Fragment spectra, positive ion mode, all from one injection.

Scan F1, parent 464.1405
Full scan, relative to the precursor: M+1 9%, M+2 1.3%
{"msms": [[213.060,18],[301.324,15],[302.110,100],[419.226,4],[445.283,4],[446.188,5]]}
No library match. No formula scored well. Eluted at 38.5 min. Energy setting: 35.

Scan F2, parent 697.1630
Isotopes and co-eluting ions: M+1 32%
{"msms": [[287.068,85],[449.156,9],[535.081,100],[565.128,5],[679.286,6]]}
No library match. Tentative formulas, best first: C29H34N2O16P+, score 0.09. Eluted at 38.6 min. Energy setting: 35.

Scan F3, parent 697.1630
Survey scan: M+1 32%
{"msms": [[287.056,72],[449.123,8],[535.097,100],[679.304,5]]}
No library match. Tentative formulas, best first: C34H30N2NaO13+, score 0.41. Eluted at 38.6 min. Energy setting: 35.

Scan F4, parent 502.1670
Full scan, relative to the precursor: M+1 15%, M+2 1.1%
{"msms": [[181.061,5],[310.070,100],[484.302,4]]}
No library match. Tentative formulas, best first: C20H28N3O12+, score 0.37; C21H32N3O7S2+, score 0.09. Eluted at 38.9 min. Energy setting: 35.

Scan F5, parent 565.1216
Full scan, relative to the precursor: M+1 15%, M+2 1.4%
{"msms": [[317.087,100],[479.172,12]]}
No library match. Tentative formulas, best first: C20H32NaO13P2+, score 0.12. Eluted at 39.1 min. Energy setting: 35.

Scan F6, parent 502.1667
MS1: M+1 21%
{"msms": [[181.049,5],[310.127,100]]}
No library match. Tentative formulas, best first: C20H28N3O12+, score 0.23. Eluted at 39.3 min. Energy setting: 35.

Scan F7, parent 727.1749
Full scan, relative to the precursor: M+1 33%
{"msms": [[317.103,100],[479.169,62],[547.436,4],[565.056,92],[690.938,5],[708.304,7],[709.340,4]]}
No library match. Tentative formulas, best first: C41H31N2O9S+, score 0.15. Eluted at 39.3 min. Energy setting: 35.

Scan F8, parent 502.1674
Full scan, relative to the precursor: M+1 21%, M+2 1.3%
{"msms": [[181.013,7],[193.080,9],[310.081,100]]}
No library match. Tentative formulas, best first: C21H32N3O7S2+, score 0.08. Eluted at 39.4 min. Energy setting: 35.

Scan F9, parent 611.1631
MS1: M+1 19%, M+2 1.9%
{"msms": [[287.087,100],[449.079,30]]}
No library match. Tentative formulas, best first: C31H28N2NaO10+, score 0.13. Eluted at 41.2 min. Energy setting: 35.

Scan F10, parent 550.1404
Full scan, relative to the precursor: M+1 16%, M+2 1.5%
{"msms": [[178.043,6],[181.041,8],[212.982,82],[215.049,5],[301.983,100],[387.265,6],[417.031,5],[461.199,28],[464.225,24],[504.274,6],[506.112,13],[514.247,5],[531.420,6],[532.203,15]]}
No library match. Tentative formulas, best first: C29H23F3N3O3S+, score 0.40. Eluted at 41.3 min. Energy setting: 35.

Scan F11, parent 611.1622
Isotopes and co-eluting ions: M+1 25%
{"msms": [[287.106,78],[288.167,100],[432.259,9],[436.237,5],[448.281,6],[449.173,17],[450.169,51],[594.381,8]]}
Tentative composition C27H31O16+. A better scan would help confirm this. Confidence 0.89. Eluted at 41.3 min. Energy setting: 35.
Peak formulas, by exact mass: 287.106 C20H15O2+

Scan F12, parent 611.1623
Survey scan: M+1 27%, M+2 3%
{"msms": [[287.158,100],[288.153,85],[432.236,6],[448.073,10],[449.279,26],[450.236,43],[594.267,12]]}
Tentative composition C27H31O16+. A better scan would help confirm this. Much of the strong signal is not assigned to this ion. Eluted at 41.3 min. Energy setting: 35.

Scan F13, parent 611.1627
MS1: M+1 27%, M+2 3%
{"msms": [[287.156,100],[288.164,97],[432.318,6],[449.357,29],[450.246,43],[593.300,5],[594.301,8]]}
Tentative composition C27H31O16+. A better scan would help confirm this. Much of the strong signal is not assigned to this ion. Eluted at 41.4 min. Energy setting: 35.

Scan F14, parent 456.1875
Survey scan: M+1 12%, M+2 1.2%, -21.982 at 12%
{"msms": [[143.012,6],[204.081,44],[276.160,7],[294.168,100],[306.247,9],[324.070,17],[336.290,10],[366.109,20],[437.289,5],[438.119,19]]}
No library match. No formula scored well. Eluted at 41.8 min. Energy setting: 35.

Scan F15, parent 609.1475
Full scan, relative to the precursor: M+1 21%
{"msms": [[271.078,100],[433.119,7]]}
Tentative composition C27H29O16+. A better scan would help confirm this. Much of the strong signal is not assigned to this ion. Eluted at 41.9 min. Energy setting: 35.

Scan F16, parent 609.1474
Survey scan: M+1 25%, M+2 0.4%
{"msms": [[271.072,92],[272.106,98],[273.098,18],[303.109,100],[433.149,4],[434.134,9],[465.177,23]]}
Tentative composition C27H29O16+. A better scan would help confirm this. Eluted at 41.9 min. Energy setting: 35.

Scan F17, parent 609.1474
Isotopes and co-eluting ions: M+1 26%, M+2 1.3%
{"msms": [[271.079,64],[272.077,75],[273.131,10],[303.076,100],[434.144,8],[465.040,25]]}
Tentative composition C27H29O16+. A better scan would help confirm this. Much of the strong signal is not assigned to this ion. Eluted at 42.0 min. Energy setting: 35.

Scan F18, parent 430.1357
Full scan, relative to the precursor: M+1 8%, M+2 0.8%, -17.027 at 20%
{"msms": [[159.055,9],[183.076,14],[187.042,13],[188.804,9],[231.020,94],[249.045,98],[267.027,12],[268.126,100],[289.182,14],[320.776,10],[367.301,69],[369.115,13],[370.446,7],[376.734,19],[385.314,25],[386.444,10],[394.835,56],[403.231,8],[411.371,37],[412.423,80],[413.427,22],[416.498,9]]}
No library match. No formula scored well. Eluted at 42.0 min. Energy setting: 35.

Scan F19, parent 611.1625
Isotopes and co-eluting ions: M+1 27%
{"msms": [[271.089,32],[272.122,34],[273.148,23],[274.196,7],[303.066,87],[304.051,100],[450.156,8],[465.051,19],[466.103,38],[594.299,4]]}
Tentative composition C27H31O16+. Likely class: Flavonoids. A better scan would help confirm this. Confidence 0.90. Eluted at 42.0 min. Energy setting: 35.
Peak formulas, by exact mass: 465.051 C16H17O16+ | 303.066 C19H11O4+ | 273.148 C17H21O3+

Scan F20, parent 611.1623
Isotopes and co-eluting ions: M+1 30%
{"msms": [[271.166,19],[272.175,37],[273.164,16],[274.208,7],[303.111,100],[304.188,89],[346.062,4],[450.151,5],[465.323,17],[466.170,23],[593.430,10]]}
The ion is C27H31O16+. A better scan would help confirm this. Much of the strong signal is not assigned to this ion. Eluted at 42.0 min. Energy setting: 35.

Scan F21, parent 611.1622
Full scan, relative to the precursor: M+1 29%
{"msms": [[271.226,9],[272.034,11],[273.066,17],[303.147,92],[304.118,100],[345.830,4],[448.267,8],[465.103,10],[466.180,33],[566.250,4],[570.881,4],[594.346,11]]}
The ion is C27H31O16+. A better scan would help confirm this. Eluted at 42.1 min. Energy setting: 35.

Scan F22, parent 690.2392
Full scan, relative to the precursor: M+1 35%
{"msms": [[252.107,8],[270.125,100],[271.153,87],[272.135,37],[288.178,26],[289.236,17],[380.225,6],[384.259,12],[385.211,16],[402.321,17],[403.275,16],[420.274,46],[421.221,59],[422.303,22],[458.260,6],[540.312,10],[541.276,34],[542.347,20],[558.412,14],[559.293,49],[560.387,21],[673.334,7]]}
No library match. Tentative formulas, best first: C25H46N3O15P2+, score 0.22. Eluted at 42.9 min. Energy setting: 35.

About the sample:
Listed for the study as a whole: Petroselinum crispum, blank sample
Mass spectrometer: LTQ-FT (Thermo Fisher Scientific)
Run details: cultivar: Paramount; tissue: shoot; organism: Petroselinum crispum
Title: LC-MS analysis of parsley
Repository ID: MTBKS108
